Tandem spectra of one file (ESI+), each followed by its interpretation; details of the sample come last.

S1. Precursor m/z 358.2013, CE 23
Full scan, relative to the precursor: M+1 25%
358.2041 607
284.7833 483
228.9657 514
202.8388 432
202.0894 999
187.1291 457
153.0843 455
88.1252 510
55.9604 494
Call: Tentative composition C21H28NO4+. This scan alone may not settle the call. Some main peaks are unassigned, so the spectrum may be mixed. Eluted at 3.2 min.

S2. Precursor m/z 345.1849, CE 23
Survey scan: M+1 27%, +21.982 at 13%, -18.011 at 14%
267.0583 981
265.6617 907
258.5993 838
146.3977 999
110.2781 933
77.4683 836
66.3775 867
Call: Tentative composition C24H25O2+. This scan alone may not settle the call. Eluted at 3.2 min.

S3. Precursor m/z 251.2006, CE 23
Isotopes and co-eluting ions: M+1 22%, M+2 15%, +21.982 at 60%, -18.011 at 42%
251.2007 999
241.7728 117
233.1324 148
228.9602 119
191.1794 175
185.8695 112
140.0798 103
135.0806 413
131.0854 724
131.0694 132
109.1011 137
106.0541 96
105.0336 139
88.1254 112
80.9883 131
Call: Tentative composition C16H27O2+. Estimated probability 0.79. Eluted at 3.2 min.
Candidates for C16H26O2 [M+H]+, with the chance of each: Sclareolide, CC1(C)CCCC2(C)C1CCC1(C)OC(=O)CC12 0.21; alpha-isomethylionyl acetate, CC(=O)OC(C)C(C)=CC1C(C)=CCCC1(C)C 0.06; C=C1C2C(OC)OCC3C2C(C(C)C)CCC13C 0.03; none of these 0.70
Assigned peaks: 105.0336 C7H5O+; 109.1011 C8H13+; 131.0854 C10H11+; 135.0806 C9H11O+; 191.1794 C14H23+; 251.2007 C16H27O2+ precursor

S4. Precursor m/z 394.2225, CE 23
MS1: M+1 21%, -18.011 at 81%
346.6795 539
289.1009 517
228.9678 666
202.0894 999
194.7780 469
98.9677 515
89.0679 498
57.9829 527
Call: Tentative composition C21H32NO6+. This ion alone may not settle the call. Some main peaks are unassigned, so the spectrum may be mixed. Eluted at 3.2 min.

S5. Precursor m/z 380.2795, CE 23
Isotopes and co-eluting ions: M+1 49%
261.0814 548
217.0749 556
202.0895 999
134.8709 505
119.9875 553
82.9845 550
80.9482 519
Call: Tentative composition C22H38NO4+. This scan alone may not settle the call. Some main peaks are unassigned, so the spectrum may be mixed. Eluted at 3.2 min.

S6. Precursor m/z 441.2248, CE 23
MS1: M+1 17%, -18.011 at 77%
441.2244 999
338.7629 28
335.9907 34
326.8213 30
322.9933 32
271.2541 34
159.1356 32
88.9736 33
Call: Tentative composition C24H34NaO6+. This scan alone may not settle the call. Eluted at 3.2 min.

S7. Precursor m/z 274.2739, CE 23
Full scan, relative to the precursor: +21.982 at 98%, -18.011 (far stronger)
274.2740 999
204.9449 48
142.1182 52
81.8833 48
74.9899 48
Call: Tentative composition C16H36NO2+. Eluted at 3.2 min.

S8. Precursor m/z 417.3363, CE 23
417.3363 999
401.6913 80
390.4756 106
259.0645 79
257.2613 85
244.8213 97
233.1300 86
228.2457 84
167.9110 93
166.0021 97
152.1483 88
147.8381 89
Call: Tentative composition C27H45O3+. This scan alone may not settle the call. Eluted at 3.3 min.

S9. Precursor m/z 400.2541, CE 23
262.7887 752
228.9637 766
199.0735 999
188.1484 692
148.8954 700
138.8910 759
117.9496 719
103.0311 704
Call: Tentative composition C18H40O7P+. What was isolated is the M+1 isotope of that ion. Eluted at 3.3 min.

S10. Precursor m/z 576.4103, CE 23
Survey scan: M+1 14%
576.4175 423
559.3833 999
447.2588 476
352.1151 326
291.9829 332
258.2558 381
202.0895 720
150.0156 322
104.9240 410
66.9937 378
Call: C30H58NO9+; most likely C30H54O9 as [M+NH4]+. No structure assigned. This scan alone may not settle the call. Estimated probability 0.92. Eluted at 3.3 min.
Candidates for C30H54O9 [M+NH4]+, with the chance of each: Anapoe-X-114, CC(C)(C)CC(C)(C)c1ccc(OCCOCCOCCOCCOCCOCCOCCOCCO)cc1 0.44; CCCCCCCCc1ccc(OCCOCCOCCOCCOCCOCCOCCOCCO)cc1 0.03; none of these 0.53
Assigned peaks: 447.2588 C22H39O9+; 559.3833 C30H55O9+

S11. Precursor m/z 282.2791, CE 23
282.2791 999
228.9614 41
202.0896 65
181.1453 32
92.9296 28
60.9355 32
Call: Tentative composition C18H36NO+. The spectrum may be mixed. Eluted at 3.3 min.

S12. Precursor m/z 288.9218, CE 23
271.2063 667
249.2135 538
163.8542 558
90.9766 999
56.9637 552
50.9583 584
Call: Likely inorganic or metal-containing ion. Estimated probability 0.65. The spectrum may be mixed. Eluted at 3.3 min.

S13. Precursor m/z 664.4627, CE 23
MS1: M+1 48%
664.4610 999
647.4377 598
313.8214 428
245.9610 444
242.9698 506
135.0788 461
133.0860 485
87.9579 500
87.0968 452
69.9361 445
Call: Ion formula C34H66NO11+; adduct and structure open. This scan alone may not settle the call. Some main peaks are unassigned, so the spectrum may be mixed. Eluted at 3.3 min.

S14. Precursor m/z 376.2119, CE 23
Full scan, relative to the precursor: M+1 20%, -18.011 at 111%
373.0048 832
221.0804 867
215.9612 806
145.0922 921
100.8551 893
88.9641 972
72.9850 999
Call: Tentative composition C21H30NO5+. This ion alone may not settle the call. Some main peaks are unassigned, so the spectrum may be mixed. Eluted at 3.4 min.

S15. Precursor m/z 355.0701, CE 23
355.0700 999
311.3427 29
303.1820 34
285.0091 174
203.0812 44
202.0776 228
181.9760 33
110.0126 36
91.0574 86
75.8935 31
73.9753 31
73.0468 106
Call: Likely siloxane background ion. Estimated probability 0.95. Eluted at 3.4 min.

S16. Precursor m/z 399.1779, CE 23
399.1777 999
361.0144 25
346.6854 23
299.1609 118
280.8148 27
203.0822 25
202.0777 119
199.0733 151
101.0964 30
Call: Tentative composition C21H28NaO6+. This scan alone may not settle the call. Estimated probability 0.84. The spectrum may be mixed. Eluted at 3.4 min.
Assigned peaks: 101.0964 C6H13O+; 199.0733 C11H12NaO2+; 202.0777 C16H10+•; 299.1609 C17H24NaO3+; 399.1777 C21H28NaO6+ precursor

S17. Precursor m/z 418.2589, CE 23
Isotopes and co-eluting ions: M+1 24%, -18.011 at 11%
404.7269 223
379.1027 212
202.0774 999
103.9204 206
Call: Tentative composition C24H36NO5+. Estimated probability 0.60. Eluted at 3.4 min.
Candidates for C24H35NO5 [M+H]+, with the chance of each: Decoquinate, CCCCCCCCCCOc1cc2c(O)c(C(=O)OCC)cnc2cc1OCC 0.30; none of these 0.70
Assigned peaks: 202.0774 C16H10+•

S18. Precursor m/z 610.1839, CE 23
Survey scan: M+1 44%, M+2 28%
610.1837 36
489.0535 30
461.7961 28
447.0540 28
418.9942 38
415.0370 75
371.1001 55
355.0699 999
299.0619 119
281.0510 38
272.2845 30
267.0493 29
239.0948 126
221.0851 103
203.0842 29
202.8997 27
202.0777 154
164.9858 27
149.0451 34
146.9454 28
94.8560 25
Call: Likely siloxane background ion. Estimated probability 0.95. Eluted at 3.4 min.

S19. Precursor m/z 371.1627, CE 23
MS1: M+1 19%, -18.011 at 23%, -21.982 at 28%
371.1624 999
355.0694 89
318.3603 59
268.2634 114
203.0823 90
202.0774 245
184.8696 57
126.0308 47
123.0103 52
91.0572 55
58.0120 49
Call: Likely siloxane background ion. This scan alone may not settle the call. Estimated probability 0.93. Eluted at 3.4 min.

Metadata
Species: Homo sapiens
MS platform: Thermo Orbitrap Exploris 240
Run details: strain: HFF-hTERT fibroblasts; material: cultured fibroblast cells; time: 48 hours post infection; treatment: HCMV infection (TB40/E-GFP); sample source: Primary human fibroblast cells (HFF)
Data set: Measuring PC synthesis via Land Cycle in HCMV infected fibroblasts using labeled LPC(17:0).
